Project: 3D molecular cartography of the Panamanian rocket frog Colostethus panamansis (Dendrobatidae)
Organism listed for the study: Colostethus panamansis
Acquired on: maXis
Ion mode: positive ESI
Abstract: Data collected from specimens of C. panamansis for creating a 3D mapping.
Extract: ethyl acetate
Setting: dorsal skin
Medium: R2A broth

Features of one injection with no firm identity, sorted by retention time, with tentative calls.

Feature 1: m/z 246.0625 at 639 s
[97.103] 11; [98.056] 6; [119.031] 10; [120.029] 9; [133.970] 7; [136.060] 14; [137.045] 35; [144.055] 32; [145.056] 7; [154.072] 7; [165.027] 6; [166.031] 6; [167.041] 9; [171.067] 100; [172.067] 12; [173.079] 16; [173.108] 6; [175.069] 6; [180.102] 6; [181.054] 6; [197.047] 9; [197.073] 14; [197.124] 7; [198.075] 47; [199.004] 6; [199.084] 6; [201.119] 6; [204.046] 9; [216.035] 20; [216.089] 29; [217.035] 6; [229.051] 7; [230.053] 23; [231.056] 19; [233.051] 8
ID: Formula candidates: C9H12NO7+ (44% of fragment height). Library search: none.

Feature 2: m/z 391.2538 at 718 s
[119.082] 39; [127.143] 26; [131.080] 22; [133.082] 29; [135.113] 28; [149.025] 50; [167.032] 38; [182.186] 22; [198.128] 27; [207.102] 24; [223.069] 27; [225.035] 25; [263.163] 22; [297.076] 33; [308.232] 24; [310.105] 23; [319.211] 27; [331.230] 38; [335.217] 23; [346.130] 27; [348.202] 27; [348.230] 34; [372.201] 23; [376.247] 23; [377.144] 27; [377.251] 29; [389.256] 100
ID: Neutral losses: C2H4O2 to 331.230. Fragments with one fitting formula: 131.080 C5H11N2O2+. No formula scored well. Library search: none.

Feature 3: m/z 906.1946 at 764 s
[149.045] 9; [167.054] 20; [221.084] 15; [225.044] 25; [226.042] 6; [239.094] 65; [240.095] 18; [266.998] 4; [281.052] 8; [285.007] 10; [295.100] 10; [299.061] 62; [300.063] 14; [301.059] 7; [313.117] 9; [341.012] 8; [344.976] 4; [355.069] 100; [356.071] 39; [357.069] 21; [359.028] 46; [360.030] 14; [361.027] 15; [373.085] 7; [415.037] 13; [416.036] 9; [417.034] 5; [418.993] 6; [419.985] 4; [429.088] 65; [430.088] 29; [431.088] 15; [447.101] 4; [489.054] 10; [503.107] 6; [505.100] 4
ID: Likely siloxane background ion. (p = 0.95)

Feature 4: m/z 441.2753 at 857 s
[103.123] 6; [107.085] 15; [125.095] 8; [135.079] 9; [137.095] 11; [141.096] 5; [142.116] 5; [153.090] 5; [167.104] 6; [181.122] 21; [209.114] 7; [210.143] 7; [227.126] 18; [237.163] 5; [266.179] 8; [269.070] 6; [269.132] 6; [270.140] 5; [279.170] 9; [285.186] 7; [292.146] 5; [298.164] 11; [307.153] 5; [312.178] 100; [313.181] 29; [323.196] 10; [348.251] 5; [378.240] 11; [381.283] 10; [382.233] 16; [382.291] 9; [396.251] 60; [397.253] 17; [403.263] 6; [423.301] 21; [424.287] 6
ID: Neutral losses: CH3NO to 396.251. Fragments with one fitting formula: 103.123 C5H15N2+. Formula candidates: C26H37N2O4+ (84% of fragment height). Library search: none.

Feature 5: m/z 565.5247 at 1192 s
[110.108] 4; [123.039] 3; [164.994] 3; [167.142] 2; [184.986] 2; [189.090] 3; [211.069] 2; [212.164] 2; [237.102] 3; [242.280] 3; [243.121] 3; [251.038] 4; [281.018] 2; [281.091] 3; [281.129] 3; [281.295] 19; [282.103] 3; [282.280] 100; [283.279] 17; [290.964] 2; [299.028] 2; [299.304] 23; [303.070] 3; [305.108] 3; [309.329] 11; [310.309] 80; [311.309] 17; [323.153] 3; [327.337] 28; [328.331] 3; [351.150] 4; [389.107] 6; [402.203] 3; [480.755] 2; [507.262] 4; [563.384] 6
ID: Formula candidates: C35H69N2O3+ (73% of fragment height). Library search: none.

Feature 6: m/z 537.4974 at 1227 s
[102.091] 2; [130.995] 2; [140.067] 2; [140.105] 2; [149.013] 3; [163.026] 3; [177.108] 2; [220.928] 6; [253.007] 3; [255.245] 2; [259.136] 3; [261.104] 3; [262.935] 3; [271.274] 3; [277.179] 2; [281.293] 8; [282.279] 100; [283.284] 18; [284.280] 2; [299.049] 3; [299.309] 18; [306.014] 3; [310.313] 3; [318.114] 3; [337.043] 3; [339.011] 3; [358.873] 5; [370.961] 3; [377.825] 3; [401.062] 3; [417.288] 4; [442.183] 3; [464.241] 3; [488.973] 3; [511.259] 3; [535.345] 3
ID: Formula candidates: C33H65N2O3+ (44% of fragment height). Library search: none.
